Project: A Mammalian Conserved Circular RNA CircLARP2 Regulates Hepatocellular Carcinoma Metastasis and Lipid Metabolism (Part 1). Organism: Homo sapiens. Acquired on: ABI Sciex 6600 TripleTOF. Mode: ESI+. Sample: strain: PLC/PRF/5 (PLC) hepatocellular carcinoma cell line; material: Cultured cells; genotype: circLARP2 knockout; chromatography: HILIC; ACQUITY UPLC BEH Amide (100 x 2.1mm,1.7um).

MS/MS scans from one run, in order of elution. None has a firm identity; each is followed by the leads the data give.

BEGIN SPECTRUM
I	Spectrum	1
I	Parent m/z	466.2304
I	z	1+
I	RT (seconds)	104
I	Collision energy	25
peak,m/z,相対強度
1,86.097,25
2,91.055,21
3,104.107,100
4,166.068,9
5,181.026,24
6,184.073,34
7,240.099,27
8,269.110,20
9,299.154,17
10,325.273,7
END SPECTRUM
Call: Low-mass fragments fit 104.107 C5H14NO+, 91.055 C7H7+, 86.097 C5H12N+. Candidate ion formulas, none certain: C24H33N3NaO5+ 0.10. The spectrum may be mixed.

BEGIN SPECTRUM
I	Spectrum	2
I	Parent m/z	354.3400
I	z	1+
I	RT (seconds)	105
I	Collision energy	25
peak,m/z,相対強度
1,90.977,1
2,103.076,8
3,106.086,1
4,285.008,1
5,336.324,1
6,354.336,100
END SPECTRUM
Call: Low-mass fragments fit 106.086 C4H12NO2+, 103.076 C5H11O2+.

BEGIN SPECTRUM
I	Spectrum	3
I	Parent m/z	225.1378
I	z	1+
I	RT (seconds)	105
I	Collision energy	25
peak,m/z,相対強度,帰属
1,81.070,1,C6H9+
2,90.977,3,
3,95.086,2,C7H11+
4,102.128,1,
5,109.101,1,C8H13+
6,161.969,2,
7,166.065,3,C12H8N+ (loss of C3H9N)
8,183.091,9,C12H11N2+ (loss of C3H6)
9,207.139,1,
10,225.138,100,C15H17N2+ (precursor)
END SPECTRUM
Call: C15H17N2+; most likely C15H16N2 as [M+H]+. No structure assigned. Confidence 0.74.
